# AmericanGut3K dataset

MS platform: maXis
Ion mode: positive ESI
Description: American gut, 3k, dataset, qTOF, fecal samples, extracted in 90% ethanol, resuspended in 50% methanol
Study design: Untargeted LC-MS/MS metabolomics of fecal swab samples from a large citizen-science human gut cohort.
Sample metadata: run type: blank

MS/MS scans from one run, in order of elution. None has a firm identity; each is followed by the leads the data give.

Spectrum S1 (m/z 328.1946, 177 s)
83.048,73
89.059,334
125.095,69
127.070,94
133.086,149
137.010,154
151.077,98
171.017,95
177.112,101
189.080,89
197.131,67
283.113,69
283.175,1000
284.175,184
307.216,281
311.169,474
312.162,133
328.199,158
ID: By mass alone: 133.086 C6H13O3+, 89.059 C4H9O2+. Possible markers: 89.059 (polyethylene glycol unit). Ranked ion formulas (unconfirmed): C13H30NO8+ (51% of fragment height). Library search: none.

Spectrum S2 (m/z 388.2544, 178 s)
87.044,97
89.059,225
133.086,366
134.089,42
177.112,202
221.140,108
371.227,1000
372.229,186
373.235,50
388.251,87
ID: [M+NH4]+ of C16H34O9; probably Octaethylene glycol, OCCOCCOCCOCCOCCOCCOCCOCCO or a near isomer. Likely class: Organooxygen compounds.
Peak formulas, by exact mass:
  388.251 C16H38NO9+ (precursor)
  371.227 C16H35O9+ (loss of NH3)
  177.112 C8H17O4+
  133.086 C6H13O3+
  89.059 C4H9O2+
  87.044 C4H7O2+
Candidates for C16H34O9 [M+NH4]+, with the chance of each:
  Octaethylene glycol, OCCOCCOCCOCCOCCOCCOCCOCCO (44%)
  none of these (56%)

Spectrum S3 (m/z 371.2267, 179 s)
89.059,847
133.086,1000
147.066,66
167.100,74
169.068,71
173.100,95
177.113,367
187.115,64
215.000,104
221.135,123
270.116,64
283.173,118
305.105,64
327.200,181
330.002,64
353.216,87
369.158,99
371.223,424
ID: Tentative composition C16H35O9+. Possibly formed in the source.
Peak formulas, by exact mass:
  371.223 C16H35O9+ (precursor)
  353.216 C16H33O8+ (loss of H2O)
  327.200 C14H31O8+ (loss of C2H4O)
  283.173 C12H27O7+ (loss of C4H8O2)
  133.086 C6H13O3+
  89.059 C4H9O2+

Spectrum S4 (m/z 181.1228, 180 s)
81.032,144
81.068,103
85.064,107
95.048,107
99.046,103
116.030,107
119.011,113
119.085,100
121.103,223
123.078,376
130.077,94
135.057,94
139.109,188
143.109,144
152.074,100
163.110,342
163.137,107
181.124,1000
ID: By mass alone: 119.085 C9H11+. No formula scored well. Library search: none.

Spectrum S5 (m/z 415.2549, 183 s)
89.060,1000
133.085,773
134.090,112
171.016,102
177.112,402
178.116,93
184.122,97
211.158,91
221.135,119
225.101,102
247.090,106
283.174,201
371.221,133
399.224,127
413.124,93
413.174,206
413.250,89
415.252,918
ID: Likely Nonaethylene glycol, OCCOCCOCCOCCOCCOCCOCCOCCOCCO (C18H38O10, [M+H]+). Likely class: Organooxygen compounds.
Peak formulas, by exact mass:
  415.252 C18H39O10+ (precursor)
  399.224 C17H35O10+ (loss of CH4)
  283.174 C12H27O7+
  177.112 C8H17O4+
  133.085 C6H13O3+
  89.060 C4H9O2+
Candidates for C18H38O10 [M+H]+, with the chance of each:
  Nonaethylene glycol, OCCOCCOCCOCCOCCOCCOCCOCCOCCO (80%)
  OCCOCCOCCOCC(COCCO)COCCOCCOCCO (3%)
  none of these (17%)

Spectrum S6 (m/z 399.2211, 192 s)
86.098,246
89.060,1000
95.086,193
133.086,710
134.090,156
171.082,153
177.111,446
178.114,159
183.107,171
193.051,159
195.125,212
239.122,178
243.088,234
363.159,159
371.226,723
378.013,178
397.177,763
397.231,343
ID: Precursor loses CO to 371.226. By mass alone: 133.086 C6H13O3+, 95.086 C7H11+, 89.060 C4H9O2+. Possible markers: 133.086 (polyethylene glycol unit), 89.060 (polyethylene glycol unit). No formula scored well. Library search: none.

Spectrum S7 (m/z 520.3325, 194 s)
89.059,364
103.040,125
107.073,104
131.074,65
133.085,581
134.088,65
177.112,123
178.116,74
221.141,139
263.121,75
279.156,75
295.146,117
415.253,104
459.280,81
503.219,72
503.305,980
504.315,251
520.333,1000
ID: Likely undecaethylene glycol, OCCOCCOCCOCCOCCOCCOCCOCCOCCOCCOCCO (C22H46O12, [M+NH4]+). Likely class: Organooxygen compounds.
Peak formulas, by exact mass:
  520.333 C22H50NO12+ (precursor)
  503.305 C22H47O12+ (loss of NH3)
  459.280 C20H43O11+ (loss of C2H7NO)
  415.253 C18H39O10+
  221.141 C13H19NO2+•
  177.112 C8H17O4+
  133.085 C6H13O3+
  103.040 C4H7O3+
  89.059 C4H9O2+
Candidates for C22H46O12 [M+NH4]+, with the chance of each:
  undecaethylene glycol, OCCOCCOCCOCCOCCOCCOCCOCCOCCOCCOCCO (79%)
  none of these (21%)

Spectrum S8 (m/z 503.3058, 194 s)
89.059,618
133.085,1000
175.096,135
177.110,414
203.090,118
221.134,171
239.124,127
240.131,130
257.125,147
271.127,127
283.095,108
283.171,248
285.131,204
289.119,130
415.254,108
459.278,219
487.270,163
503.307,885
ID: Likely undecaethylene glycol, OCCOCCOCCOCCOCCOCCOCCOCCOCCOCCOCCO (C22H46O12, [M+H]+). Likely class: Organooxygen compounds.
Peak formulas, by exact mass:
  503.307 C22H47O12+ (precursor)
  459.278 C20H43O11+ (loss of C2H4O)
  415.254 C18H39O10+ (loss of C4H8O2)
  203.090 C9H15O5+
  175.096 C8H15O4+
  133.085 C6H13O3+
  89.059 C4H9O2+
Candidates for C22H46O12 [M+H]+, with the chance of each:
  undecaethylene glycol, OCCOCCOCCOCCOCCOCCOCCOCCOCCOCCOCCO (85%)
  none of these (15%)

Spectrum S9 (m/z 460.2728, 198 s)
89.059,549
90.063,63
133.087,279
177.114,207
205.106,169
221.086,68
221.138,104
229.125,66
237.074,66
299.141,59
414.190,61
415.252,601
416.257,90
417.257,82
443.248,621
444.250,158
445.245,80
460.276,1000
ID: Precursor loses CH3NO to 415.252. Ranked ion formulas (unconfirmed): C23H42NO6S+ (83% of fragment height). If right, neutral C23H38O6S, [M+NH4]+. Under C23H42NO6S+: peaks explained: 443.248 C23H39O6S+, 415.252 C22H39O5S+, 229.125 C12H21O2S+, 205.106 C9H17O5+. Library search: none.

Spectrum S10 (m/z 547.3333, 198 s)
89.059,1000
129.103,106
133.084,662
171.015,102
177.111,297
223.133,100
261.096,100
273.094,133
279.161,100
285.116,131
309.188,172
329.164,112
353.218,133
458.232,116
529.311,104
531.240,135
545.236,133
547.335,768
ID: By mass alone: 129.103 C6H13N2O+, 89.059 C4H9O2+. Possible markers: 89.059 (polyethylene glycol unit). No formula scored well. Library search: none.

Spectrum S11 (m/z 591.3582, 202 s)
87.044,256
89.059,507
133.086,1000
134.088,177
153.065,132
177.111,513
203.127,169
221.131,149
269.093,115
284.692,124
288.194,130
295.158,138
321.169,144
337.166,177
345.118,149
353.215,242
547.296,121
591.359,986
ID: Likely HO-PEG13-OH, OCCOCCOCCOCCOCCOCCOCCOCCOCCOCCOCCOCCOCCO (C26H54O14, [M+H]+). Likely class: Organooxygen compounds.
Peak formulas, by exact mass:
  591.359 C26H55O14+ (precursor)
  547.296 C23H47O14+ (loss of C3H8)
  353.215 C16H33O8+
  321.169 C18H25O5+
  221.131 C17H17+
  203.127 C10H19O4+
  177.111 C8H17O4+
  133.086 C6H13O3+
  89.059 C4H9O2+
  87.044 C4H7O2+
Candidates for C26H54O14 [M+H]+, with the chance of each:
  HO-PEG13-OH, OCCOCCOCCOCCOCCOCCOCCOCCOCCOCCOCCOCCOCCO (83%)
  none of these (17%)

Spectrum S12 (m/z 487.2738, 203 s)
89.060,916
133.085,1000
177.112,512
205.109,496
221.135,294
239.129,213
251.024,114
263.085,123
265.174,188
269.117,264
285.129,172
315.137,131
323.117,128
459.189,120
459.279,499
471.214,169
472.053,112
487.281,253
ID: Precursor loses CO to 459.279. By mass alone: 89.060 C4H9O2+. Possible markers: 89.060 (polyethylene glycol unit). No formula scored well. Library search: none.

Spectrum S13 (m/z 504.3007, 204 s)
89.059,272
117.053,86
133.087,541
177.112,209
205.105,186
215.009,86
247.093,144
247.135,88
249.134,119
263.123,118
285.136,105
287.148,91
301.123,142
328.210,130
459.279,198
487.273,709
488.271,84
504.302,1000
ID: Tentative composition C21H46NO12+. A better scan would help confirm this.
Peak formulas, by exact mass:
  504.302 C21H46NO12+ (precursor)
  488.271 C20H42NO12+ (loss of CH4)
  487.273 C21H43O12+ (loss of NH3)
  459.279 C20H43O11+ (loss of CH3NO)
  249.134 C11H21O6+
  247.135 C18H17N+•
  205.105 C9H17O5+
  177.112 C8H17O4+
  89.059 C4H9O2+
Candidates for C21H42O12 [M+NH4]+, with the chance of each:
  O=COCCOCCOCCOCCOCCOCCOCCOCCOCCOCCO (in silico) (10%)
  none of these (90%)

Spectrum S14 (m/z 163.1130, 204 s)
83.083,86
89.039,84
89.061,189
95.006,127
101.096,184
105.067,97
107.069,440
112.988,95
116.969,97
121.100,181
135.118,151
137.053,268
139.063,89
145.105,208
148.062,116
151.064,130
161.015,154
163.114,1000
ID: Precursor loses CO to 135.118. By mass alone: 89.039 C7H5+. No formula scored well. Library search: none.

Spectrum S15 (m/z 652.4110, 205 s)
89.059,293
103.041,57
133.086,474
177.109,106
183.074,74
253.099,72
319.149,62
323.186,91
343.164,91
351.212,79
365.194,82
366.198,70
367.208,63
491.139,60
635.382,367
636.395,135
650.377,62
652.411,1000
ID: Likely HO-PEG14-OH, OCCOCCOCCOCCOCCOCCOCCOCCOCCOCCOCCOCCOCCOCCO (C28H58O15, [M+NH4]+). Likely class: Organooxygen compounds.
Peak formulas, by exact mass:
  652.411 C28H62NO15+ (precursor)
  635.382 C28H59O15+ (loss of NH3)
  351.212 C27H27+
  343.164 C16H25NO7+•
  323.186 C18H27O5+
  253.099 C20H13+
  133.086 C6H13O3+
  89.059 C4H9O2+
Candidates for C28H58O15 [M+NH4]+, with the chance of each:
  HO-PEG14-OH, OCCOCCOCCOCCOCCOCCOCCOCCOCCOCCOCCOCCOCCOCCO (85%)
  none of these (15%)
